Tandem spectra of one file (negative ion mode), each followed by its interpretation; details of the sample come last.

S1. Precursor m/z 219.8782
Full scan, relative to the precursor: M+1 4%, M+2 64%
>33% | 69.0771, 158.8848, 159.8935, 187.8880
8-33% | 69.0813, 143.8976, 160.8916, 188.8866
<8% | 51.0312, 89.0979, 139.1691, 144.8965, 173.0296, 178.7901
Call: Likely inorganic or metal-containing ion. Elutes at 8.5 min. Energy setting: 21.5.

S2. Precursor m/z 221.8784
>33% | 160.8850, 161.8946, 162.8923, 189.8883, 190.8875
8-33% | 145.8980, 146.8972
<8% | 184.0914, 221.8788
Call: Likely inorganic or metal-containing ion. Elutes at 8.5 min. Energy setting: 21.5.

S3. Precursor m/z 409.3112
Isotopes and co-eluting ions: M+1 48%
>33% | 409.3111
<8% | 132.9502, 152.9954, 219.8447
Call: Ion formula probably C28H41O2-. Elutes at 8.6 min. Energy setting: 21.5.

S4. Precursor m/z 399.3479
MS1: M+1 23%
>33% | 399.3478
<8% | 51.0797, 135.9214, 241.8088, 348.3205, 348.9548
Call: Ion formula probably C24H47O4-. Elutes at 8.1 min. Energy setting: 21.5.

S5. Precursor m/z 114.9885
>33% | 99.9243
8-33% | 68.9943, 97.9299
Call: Likely inorganic or metal-containing ion. A better scan would help confirm this. The spectrum may be mixed. Elutes at 7.8 min. Energy setting: 21.5.

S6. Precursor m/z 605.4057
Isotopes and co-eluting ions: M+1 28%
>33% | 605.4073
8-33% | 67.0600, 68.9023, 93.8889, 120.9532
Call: Ion formula probably C35H57O8-. A better scan would help confirm this. Elutes at 7.3 min. Energy setting: 21.5.

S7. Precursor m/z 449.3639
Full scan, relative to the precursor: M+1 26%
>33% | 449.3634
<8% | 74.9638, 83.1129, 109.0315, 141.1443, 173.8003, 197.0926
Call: Ion formula probably C28H49O4-. A better scan would help confirm this. Elutes at 7.7 min. Energy setting: 21.5.

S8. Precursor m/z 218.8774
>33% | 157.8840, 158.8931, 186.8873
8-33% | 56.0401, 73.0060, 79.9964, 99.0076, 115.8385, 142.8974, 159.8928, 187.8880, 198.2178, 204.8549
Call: Likely inorganic or metal-containing ion. Elutes at 8.1 min. Energy setting: 21.5.

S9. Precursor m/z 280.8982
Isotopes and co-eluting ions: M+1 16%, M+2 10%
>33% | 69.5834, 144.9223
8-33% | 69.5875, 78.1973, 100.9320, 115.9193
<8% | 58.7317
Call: Likely inorganic or metal-containing ion. Elutes at 8.1 min. Energy setting: 21.5.

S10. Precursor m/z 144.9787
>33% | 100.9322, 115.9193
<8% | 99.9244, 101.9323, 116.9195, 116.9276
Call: Likely inorganic or metal-containing ion. The spectrum may be mixed. Elutes at 7.5 min. Energy setting: 21.5.

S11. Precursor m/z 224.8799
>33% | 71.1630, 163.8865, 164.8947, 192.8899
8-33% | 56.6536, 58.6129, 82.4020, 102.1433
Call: Likely inorganic or metal-containing ion. Elutes at 8.1 min. Energy setting: 21.5.

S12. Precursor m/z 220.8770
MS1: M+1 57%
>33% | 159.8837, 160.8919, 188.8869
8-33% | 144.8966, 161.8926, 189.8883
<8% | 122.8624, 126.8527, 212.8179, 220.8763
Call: Likely inorganic or metal-containing ion. Elutes at 8.5 min. Energy setting: 21.5.

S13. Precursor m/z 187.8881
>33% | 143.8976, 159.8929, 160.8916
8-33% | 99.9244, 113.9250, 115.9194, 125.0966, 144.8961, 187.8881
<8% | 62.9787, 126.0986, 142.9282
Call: Likely inorganic or metal-containing ion. Elutes at 8.4 min. Energy setting: 21.5.

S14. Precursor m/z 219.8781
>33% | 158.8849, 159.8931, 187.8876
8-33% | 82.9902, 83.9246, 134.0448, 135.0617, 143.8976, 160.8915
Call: Likely inorganic or metal-containing ion. Elutes at 7.3 min. Energy setting: 21.5.

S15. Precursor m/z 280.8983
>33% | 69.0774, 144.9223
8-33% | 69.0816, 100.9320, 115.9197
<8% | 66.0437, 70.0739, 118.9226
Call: Likely inorganic or metal-containing ion. A better scan would help confirm this. Elutes at 8.3 min. Energy setting: 21.5.

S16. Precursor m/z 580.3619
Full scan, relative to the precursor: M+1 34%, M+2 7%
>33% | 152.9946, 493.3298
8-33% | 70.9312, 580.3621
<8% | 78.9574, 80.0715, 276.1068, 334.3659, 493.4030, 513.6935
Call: Probably PS O-22:0, C28H56NO9P, as [M-H]-. Elutes at 7.8 min. Energy setting: 21.5.
Peak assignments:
493.3298 C25H50O7P- (loss of C3H5NO2)
580.3621 C28H55NO9P- precursor

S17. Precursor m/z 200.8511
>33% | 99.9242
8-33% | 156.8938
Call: Likely inorganic or metal-containing ion. A better scan would help confirm this. The spectrum may be mixed. Elutes at 8.0 min. Energy setting: 21.5.

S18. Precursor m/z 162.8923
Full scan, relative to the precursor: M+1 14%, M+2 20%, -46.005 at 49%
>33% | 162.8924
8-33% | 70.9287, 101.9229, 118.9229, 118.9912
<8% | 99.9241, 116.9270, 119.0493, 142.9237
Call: Likely inorganic or metal-containing ion. A better scan would help confirm this. Elutes at 8.1 min. Energy setting: 21.5.

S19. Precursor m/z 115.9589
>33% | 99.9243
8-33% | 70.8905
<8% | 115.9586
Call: Likely inorganic or metal-containing ion. A better scan would help confirm this. The spectrum may be mixed. Elutes at 8.3 min. Energy setting: 21.5.

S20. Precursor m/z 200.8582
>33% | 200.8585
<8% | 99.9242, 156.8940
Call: Likely inorganic or metal-containing ion. A better scan would help confirm this. Elutes at 7.3 min. Energy setting: 21.5.

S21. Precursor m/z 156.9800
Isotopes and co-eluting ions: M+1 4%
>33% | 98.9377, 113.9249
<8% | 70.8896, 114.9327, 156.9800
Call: Likely inorganic or metal-containing ion. Elutes at 8.4 min. Energy setting: 21.5.

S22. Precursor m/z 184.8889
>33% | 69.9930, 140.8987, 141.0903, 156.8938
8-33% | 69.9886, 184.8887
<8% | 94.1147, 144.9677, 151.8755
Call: Mass differences fit CO to 156.8938, CO2 to 140.8987. No formula scored well. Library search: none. Elutes at 8.5 min. Energy setting: 21.5.

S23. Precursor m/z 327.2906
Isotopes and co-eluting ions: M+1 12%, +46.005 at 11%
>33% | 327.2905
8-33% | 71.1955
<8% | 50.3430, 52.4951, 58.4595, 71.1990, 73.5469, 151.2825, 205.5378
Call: Ion formula probably C20H39O3-. A better scan would help confirm this. Elutes at 7.7 min. Energy setting: 21.5.

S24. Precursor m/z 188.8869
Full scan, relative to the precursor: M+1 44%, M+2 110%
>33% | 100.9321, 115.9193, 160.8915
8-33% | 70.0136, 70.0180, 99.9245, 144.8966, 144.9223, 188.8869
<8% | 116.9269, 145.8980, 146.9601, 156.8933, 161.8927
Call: Likely inorganic or metal-containing ion. Elutes at 8.2 min. Energy setting: 21.5.

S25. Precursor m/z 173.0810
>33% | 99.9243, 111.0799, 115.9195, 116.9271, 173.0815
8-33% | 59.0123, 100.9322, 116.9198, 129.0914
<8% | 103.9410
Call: Likely inorganic or metal-containing ion. Elutes at 7.8 min. Energy setting: 21.5.

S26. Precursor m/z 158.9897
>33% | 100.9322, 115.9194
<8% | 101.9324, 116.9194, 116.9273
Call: Likely inorganic or metal-containing ion. The spectrum may be mixed. Elutes at 7.8 min. Energy setting: 21.5.

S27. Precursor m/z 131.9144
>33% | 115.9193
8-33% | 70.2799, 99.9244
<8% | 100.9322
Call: Likely inorganic or metal-containing ion. A better scan would help confirm this. Elutes at 7.7 min. Energy setting: 21.5.

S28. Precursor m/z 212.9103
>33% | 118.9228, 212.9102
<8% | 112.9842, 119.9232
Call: Likely inorganic or metal-containing ion. Elutes at 7.9 min. Energy setting: 21.5.

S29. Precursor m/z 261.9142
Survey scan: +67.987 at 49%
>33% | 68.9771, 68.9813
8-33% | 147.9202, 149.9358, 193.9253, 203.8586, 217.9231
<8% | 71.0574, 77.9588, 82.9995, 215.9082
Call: Likely inorganic or metal-containing ion. Elutes at 8.3 min. Energy setting: 21.5.

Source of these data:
Organism or sample type: Solanum lycopersicum
Acquired on: Thermo Q Exactive Plus Orbitrap
Study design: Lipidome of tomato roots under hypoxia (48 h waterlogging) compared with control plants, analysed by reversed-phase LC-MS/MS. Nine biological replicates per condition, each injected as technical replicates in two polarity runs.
Sample: method: C30 reversed phase, negative mode; material: roots; strain: Moneymaker; treatment: hypoxia (48 h waterlogging); extract: isopropanol/chloroform/methanol lipid extraction
Study: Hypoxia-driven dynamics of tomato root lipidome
